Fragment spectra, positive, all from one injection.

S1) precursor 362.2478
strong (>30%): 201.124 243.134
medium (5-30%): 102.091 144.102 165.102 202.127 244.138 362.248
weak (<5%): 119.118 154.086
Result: Fragments with one fitting formula: 144.102 C7H14NO2+, 102.091 C5H12NO+. Elutes at 1.3 min.

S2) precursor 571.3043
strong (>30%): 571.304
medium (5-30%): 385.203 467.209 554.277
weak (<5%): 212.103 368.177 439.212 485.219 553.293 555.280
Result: Mass differences fit NH3 to 554.277. Elutes at 0.6 min.

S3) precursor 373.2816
strong (>30%): 255.171 [C13H23N2O3+ (loss of C5H14N2O)]
medium (5-30%): 156.139 [C9H18NO+] 185.129 [C9H17N2O2+ (loss of C9H20N2O2)] 256.174 373.282 [C18H37N4O4+ (precursor)]
weak (<5%): 102.092 129.103 186.113 201.124 [C9H17N2O3+ (loss of C9H20N2O)] 227.140
Result: [M+H]+ of C18H36N4O4; a weak lead is Lys-Ile-Leu, CCC(C)C(NC(=O)C(N)CCCCN)C(=O)NC(CC(C)C)C(=O)O or something close to it. Likely class: Polypeptides. A better scan would help confirm this. Confidence 0.51. Elutes at 2.0 min.

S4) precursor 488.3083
strong (>30%): 184.097 [C9H14NO3+] 187.108 [C8H15N2O3+] 201.124 [C9H17N2O3+]
medium (5-30%): 166.087 [C9H12NO2+] 283.129 [C13H19N2O5+] 305.219 [C13H29N4O4+ (loss of C9H13NO3)] 387.225 [C17H31N4O6+ (loss of C5H11NO)] 470.298 [C22H40N5O6+ (loss of H2O)] 488.309 [C22H42N5O7+ (precursor)]
weak (<5%): 185.101
Result: Likely formula C22H41N5O7 ([M+H]+, ion C22H42N5O7+). Confidence 0.88. Elutes at 1.9 min.
Candidates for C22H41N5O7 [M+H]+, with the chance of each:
  NCCCCN(O)C(=O)CCC(=O)NCCCCCN(O)C(=O)CCC(=O)NCCCCC=O (in silico): 15%
  something else: 85%

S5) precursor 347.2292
strong (>30%): 136.062 229.119 [C10H17N2O4+ (loss of C5H14N2O)] 347.229 [C15H31N4O5+ (precursor)]
medium (5-30%): 130.086 [C6H12NO2+] 151.087 [C8H11N2O+ (loss of C7H20N2O4)] 187.108 [C8H15N2O3+ (loss of C7H16N2O2)] 201.124 [C9H17N2O3+ (loss of C6H14N2O2)] 230.122
weak (<5%): 102.091 [C5H12NO+] 119.118 [C5H15N2O+]
Result: Best ion formula, uncertain: C15H31N4O5+. A better scan would help confirm this. Confidence 0.70. Elutes at 0.6 min.
Candidates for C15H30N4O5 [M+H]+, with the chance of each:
  CC(=O)N(O)CCCCCNC(=O)CCC(=O)N(O)CCCCN (in silico): 11%
  something else: 89%

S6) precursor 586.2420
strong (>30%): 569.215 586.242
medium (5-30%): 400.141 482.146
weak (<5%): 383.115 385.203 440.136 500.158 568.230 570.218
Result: Mass differences fit NH3 to 569.215. Tentative formulas, best first: C29H36N3O10+, score 0.23. Elutes at 0.6 min.

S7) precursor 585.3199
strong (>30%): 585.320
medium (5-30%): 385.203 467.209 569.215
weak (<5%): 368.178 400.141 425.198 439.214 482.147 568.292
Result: Mass differences fit NH3 to 568.292. Elutes at 0.6 min.

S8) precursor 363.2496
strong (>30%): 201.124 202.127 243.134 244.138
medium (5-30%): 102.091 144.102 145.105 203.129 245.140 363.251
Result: Fragments with one fitting formula: 144.102 C7H14NO2+, 102.091 C5H12NO+. Elutes at 1.4 min.

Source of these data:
Source: Streptomyces sp.
Mass spectrometer: Q Exactive
Study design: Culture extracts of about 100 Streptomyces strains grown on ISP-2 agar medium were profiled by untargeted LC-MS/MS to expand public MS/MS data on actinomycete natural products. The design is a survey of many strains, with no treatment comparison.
This injection: time: 14 days; method: C18 reversed phase, positive mode DDA, Q Exactive; medium: ISP-2 agar; material: culture extract; extract: methanol
Title: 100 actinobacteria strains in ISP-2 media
